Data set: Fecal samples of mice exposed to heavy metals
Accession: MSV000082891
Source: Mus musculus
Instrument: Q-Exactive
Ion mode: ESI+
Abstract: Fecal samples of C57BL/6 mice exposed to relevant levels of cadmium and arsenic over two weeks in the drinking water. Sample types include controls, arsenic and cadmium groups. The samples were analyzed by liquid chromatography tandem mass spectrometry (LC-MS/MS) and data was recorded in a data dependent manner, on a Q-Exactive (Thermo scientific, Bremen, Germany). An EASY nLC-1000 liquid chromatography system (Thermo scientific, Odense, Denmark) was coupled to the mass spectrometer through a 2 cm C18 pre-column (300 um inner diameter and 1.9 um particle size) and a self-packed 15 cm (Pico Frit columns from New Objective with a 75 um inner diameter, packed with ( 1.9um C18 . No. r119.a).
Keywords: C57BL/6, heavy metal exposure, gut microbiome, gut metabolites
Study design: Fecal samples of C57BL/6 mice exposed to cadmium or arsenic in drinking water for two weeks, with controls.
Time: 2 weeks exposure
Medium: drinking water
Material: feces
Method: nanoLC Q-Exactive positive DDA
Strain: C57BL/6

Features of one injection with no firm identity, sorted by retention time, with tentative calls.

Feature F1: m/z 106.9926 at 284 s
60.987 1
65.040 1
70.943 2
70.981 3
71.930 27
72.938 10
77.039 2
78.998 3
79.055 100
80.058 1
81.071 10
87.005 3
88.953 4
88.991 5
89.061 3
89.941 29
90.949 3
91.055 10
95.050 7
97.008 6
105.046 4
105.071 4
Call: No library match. Formula: undetermined.

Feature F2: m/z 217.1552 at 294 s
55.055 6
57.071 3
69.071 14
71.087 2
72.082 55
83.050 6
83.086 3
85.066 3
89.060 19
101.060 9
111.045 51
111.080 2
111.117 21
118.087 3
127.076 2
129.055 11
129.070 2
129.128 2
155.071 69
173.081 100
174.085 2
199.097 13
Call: Fragment formulas: 111.045 C6H7O2+, 72.082 C4H10N+. Likely formula C10H20N2O3 ([M+H]+, ion C10H21N2O3+).

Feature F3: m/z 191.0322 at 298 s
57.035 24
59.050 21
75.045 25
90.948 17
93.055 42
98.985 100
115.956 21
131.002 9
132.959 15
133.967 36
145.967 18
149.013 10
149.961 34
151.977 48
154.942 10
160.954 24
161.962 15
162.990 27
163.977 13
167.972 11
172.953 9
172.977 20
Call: Reads as inorganic or metal-containing ion.

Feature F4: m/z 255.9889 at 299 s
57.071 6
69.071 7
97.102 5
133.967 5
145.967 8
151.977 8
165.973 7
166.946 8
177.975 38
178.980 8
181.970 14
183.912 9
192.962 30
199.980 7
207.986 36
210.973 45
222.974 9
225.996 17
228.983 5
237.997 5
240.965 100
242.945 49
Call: Reads as inorganic or metal-containing ion.

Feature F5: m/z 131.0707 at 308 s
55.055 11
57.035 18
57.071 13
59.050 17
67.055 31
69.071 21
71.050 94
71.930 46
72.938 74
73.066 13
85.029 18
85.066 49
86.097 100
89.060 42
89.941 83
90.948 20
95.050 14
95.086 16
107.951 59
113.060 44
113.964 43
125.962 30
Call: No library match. Formula: undetermined. Precursor loses H2O to 113.060, C2H2O to 89.060, CH2O2 to 85.066, C2H4O2 to 71.050. Fragments with one fitting formula: 113.060 C6H9O2+, 85.066 C5H9O+, 71.050 C4H7O+.

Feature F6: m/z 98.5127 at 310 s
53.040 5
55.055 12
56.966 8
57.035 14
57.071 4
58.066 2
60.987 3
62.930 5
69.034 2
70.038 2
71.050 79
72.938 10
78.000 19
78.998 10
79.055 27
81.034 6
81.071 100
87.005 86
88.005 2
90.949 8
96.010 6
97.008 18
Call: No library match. Formula: undetermined.

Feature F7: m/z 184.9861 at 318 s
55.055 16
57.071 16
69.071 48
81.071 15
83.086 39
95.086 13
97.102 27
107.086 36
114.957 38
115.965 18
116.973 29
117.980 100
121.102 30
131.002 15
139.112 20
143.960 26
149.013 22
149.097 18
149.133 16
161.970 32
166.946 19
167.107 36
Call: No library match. Formula: undetermined.

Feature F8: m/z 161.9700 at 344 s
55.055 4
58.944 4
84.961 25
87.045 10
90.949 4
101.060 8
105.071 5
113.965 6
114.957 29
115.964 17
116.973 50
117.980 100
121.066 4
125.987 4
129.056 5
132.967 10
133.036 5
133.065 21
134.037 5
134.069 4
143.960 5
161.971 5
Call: Reads as inorganic or metal-containing ion.

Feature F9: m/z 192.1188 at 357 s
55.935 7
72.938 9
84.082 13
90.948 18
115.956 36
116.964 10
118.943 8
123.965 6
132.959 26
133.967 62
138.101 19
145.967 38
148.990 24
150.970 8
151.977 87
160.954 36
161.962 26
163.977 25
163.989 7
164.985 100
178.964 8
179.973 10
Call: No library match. Formula: undetermined. Fragments with one fitting formula: 84.082 C5H10N+.

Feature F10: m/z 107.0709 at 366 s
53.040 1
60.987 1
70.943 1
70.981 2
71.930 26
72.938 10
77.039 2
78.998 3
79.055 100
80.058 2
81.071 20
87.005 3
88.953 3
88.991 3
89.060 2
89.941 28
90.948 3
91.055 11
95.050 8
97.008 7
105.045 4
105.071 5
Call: Best ion formula, uncertain: C4H11O3+. This spectrum alone may not be enough to confirm it. Some main peaks are unassigned, so the spectrum may be mixed.

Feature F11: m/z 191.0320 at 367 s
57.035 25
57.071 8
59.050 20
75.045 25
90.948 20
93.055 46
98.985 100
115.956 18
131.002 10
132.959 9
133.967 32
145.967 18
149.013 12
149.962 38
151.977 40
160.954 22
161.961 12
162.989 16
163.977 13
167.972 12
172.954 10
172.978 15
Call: Reads as inorganic or metal-containing ion.

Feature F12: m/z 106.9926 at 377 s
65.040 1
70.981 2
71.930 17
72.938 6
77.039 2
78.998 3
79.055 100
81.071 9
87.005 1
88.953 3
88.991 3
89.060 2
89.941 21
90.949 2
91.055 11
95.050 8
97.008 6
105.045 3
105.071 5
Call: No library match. Formula: undetermined.

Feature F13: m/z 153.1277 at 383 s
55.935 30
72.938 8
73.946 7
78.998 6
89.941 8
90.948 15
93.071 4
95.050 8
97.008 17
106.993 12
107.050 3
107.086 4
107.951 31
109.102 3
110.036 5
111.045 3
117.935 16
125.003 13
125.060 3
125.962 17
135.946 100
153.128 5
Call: Composition C10H17O+; not identified further. This scan alone may not settle the call. Some main peaks are unassigned, so the spectrum may be mixed.

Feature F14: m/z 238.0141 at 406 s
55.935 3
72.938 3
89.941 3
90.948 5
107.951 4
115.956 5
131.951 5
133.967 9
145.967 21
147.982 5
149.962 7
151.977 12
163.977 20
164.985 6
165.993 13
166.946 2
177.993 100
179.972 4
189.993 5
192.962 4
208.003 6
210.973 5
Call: Reads as inorganic or metal-containing ion.

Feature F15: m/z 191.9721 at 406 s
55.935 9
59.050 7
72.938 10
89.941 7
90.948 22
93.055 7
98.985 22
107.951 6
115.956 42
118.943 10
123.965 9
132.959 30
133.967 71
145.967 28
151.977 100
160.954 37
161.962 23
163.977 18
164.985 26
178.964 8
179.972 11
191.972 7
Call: Reads as inorganic or metal-containing ion.

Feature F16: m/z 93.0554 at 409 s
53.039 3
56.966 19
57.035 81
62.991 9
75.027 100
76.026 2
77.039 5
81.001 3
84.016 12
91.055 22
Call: Best ion formula, uncertain: C3H9O3+. This spectrum alone may not be enough to confirm it.

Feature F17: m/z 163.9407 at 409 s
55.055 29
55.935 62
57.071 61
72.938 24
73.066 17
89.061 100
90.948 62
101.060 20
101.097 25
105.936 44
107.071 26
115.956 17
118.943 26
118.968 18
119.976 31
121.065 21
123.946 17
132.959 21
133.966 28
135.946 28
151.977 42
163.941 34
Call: Reads as inorganic or metal-containing ion.

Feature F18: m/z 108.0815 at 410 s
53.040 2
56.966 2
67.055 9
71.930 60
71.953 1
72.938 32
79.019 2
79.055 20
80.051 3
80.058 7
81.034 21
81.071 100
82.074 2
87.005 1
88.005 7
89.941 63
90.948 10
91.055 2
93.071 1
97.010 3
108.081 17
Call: Best ion formula, uncertain: C7H10N+. This spectrum alone may not be enough to confirm it. Some main peaks are unassigned, so the spectrum may be mixed.

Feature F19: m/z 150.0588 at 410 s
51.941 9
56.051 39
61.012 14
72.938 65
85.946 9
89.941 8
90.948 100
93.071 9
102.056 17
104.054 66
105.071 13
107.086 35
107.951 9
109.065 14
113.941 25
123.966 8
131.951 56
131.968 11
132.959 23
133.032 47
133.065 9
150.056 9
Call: Composition C5H12NO2S+; not identified further. Some main peaks are unassigned, so the spectrum may be mixed.

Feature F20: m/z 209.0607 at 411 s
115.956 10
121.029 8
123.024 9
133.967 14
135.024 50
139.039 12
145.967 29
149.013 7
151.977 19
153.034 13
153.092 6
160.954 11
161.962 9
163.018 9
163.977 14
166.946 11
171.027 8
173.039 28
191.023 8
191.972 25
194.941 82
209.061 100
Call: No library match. Formula: undetermined. Precursor loses 2 H2O to 173.039.

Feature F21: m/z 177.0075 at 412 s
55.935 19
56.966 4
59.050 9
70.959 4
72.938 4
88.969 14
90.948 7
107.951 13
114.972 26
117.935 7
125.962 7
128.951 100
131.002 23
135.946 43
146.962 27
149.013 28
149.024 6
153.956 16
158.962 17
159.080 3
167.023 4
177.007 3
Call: Reads as inorganic or metal-containing ion.

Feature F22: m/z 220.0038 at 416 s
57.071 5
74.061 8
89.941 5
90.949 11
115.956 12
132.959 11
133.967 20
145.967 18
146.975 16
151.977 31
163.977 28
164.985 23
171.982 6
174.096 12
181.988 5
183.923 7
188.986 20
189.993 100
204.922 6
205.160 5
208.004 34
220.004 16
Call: Probably not a sample metabolite as such: iron adduct ion, FeC6H12O5+.
